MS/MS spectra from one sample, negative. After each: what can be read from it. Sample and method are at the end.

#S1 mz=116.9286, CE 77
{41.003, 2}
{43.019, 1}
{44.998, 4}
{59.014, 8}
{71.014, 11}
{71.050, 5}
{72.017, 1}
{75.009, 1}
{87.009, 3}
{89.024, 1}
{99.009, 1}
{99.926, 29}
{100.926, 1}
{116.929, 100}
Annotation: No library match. No confident formula. The spectrum may be mixed. Retention 3.2 min.

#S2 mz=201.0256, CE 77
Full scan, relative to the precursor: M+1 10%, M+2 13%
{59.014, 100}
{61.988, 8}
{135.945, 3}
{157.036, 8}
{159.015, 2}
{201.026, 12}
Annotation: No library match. Tentative formulas, best first: C5H13O4S2-, score 0.12. Retention 3.2 min.

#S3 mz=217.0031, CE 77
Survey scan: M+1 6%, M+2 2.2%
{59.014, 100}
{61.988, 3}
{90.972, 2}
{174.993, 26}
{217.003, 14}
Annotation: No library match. Tentative formulas, best first: C4H11O6P2-, score 0.14. Precursor loses C2H2O to 174.993. By mass alone: 59.014 C2H3O2-. Retention 3.3 min.

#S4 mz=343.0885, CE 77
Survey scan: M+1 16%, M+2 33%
{57.963, 3}
{61.988, 22}
{83.025, 3}
{91.055, 3}
{92.928, 19}
{94.925, 15}
{98.025, 34} <C4H4NO2->
{115.051, 8} <C4H7N2O2->
{134.061, 5} <C8H8NO->
{137.072, 7} <C7H9N2O->
{152.884, 6}
{181.849, 3}
{227.828, 3}
{229.135, 100} <C14H17N2O->
{233.093, 29} <C12H13N2O3->
{307.112, 35} <C15H19N2O3S- (loss of HCl)>
{333.761, 3}
Annotation: Ion formula probably C15H20ClN2O3S-. This ion alone may not settle the call. Estimated probability 0.89. Retention 3.3 min.

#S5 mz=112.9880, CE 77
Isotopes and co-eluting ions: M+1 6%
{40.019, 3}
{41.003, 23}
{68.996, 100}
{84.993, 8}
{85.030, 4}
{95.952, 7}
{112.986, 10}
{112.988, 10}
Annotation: C4HO4-; most likely C4H2O4 as [M-H]-. No structure assigned. Retention 3.3 min.

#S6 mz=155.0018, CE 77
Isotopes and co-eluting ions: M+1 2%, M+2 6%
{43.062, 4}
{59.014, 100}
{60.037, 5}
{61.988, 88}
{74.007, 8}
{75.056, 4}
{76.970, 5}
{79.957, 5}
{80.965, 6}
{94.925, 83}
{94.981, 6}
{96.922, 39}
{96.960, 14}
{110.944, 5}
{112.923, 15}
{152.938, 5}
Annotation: Ion formula probably C3H7O5S-. The call may need more than this one scan. Much of the strong signal is not assigned to this ion. Retention 3.3 min.

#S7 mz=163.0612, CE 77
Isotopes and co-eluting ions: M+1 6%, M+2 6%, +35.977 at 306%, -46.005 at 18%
{41.999, 4}
{43.019, 7} <C2H3O->
{44.998, 11} <CHO2->
{55.019, 11} <C3H3O->
{57.035, 14} <C3H5O->
{59.014, 61} <C2H3O2->
{61.988, 12}
{66.010, 5}
{68.026, 13}
{71.014, 27} <C3H3O2- (loss of C3H8O3)>
{73.030, 6} <C3H5O2- (loss of C3H6O3)>
{85.030, 53} <C4H5O2- (loss of C2H6O3)>
{89.025, 8} <C3H5O3- (loss of C3H6O2)>
{101.024, 47} <C4H5O3- (loss of C2H6O2)>
{113.025, 6} <C5H5O3- (loss of CH6O2)>
{118.993, 79}
{119.025, 17}
{120.032, 4}
{120.948, 4}
{127.898, 5}
{134.024, 7}
{135.945, 14}
{136.041, 5}
{147.061, 4}
{163.061, 100} <C6H11O5- (precursor)>
Annotation: The ion is C6H11O5-. Estimated probability 1.00. Retention 3.3 min.

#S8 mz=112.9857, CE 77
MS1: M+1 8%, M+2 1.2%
{40.019, 3}
{41.003, 22}
{68.996, 100} <CF3- (loss of CO2)>
{84.993, 7}
{95.952, 6}
{112.986, 8} <C2F3O2- (precursor)>
{112.988, 7}
Annotation: Likely Trifluoroacetic acid, O=C(O)C(F)(F)F (C2HF3O2, [M-H]-). Class: Carboxylic acids and derivatives. Estimated probability 0.81. Retention 3.3 min.
Ranked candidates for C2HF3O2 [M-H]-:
  Trifluoroacetic acid, O=C(O)C(F)(F)F, p=0.81
  something else, p=0.19

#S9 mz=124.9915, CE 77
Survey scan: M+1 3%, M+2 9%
{61.988, 4}
{79.957, 48}
{81.953, 5}
{94.981, 21} <CH3O3S- (loss of CH2O)>
{96.977, 2}
{106.981, 6} <C2H3O3S- (loss of H2O)>
{124.992, 100} <C2H5O4S- (precursor)>
Annotation: Likely Isethionic acid, O=S(=O)(O)CCO (C2H6O4S, [M-H]-). Class: Organic sulfonic acids and derivatives. Estimated probability 0.89. Retention 3.3 min.
Ranked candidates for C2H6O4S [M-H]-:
  Isethionic acid, O=S(=O)(O)CCO, p=0.89
  something else, p=0.11

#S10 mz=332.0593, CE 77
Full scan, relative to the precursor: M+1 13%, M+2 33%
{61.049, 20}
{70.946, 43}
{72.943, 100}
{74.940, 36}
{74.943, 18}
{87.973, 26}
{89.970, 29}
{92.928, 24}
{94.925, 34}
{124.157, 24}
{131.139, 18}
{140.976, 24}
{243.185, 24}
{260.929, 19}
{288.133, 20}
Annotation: Reads as inorganic or metal-containing ion. Estimated probability 0.65. Retention 3.3 min.

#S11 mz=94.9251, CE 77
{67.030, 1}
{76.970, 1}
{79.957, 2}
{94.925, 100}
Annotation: Reads as inorganic or metal-containing ion. A better scan would help confirm this. Estimated probability 0.78. Retention 3.3 min.

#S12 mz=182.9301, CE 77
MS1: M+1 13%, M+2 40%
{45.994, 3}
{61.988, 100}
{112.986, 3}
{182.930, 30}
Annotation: Reads as inorganic or metal-containing ion. Estimated probability 0.80. Retention 3.3 min.

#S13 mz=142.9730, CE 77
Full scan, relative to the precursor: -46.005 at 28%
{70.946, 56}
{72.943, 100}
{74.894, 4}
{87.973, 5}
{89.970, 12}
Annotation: Reads as inorganic or metal-containing ion. Estimated probability 0.80. Retention 3.3 min.

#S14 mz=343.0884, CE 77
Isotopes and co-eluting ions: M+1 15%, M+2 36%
{61.988, 4}
{70.946, 17}
{72.943, 10}
{83.025, 4}
{87.973, 3}
{92.928, 3}
{98.025, 35} <C4H4NO2->
{111.020, 29} <C4H3N2O2->
{115.051, 6} <C4H7N2O2->
{116.004, 10}
{134.062, 3}
{137.072, 7} <C7H9N2O->
{159.166, 2}
{199.212, 2}
{229.135, 100} <C14H17N2O->
{231.068, 5}
{233.093, 34} <C12H13N2O3->
{307.112, 32} <C15H19N2O3S- (loss of HCl)>
Annotation: Likely benzylpenilloic acid, CC1(C)SC(CNC(=O)Cc2ccccc2)NC1C(=O)O (C15H20N2O3S, [M+Cl]-). This ion alone may not settle the call. Estimated probability 0.70. Retention 3.3 min.

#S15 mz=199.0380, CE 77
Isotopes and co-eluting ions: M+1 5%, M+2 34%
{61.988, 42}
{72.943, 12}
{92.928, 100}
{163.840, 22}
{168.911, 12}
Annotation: Reads as inorganic or metal-containing ion. Estimated probability 0.80. Retention 3.3 min.

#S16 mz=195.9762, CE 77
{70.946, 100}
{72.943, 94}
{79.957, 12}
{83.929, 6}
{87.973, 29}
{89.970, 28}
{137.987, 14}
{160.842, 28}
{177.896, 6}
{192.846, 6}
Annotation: Reads as inorganic or metal-containing ion. Estimated probability 0.80. Retention 3.3 min.

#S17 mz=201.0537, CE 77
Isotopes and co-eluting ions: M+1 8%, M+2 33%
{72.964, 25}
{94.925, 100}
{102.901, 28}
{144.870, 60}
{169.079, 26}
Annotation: Ion formula probably C6H14ClO5-. This ion alone may not settle the call. Much of the strong signal is not assigned to this ion. Retention 3.3 min.

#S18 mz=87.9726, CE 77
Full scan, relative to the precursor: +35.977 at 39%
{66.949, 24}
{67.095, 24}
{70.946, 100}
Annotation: Reads as inorganic or metal-containing ion. A better scan would help confirm this. Estimated probability 0.78. Retention 3.4 min.

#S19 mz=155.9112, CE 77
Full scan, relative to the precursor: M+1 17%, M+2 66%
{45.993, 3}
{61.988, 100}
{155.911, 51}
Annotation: Reads as inorganic or metal-containing ion. A better scan would help confirm this. Estimated probability 0.78. Retention 3.4 min.

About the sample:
Organism or sample type: Mus musculus
Acquired on: Thermo orbitrap exploris 240
Sample metadata: genotype: control (empty vector); treatment: 13C-labelled BCAA (Leu, Ile, Val) tracer; material: differentiated brown adipocytes; time: 2 h; chromatography: HILIC; ACQUITY UPLC BEH Amide (100 × 2.1mm, 1.7um); Cell
Dataset: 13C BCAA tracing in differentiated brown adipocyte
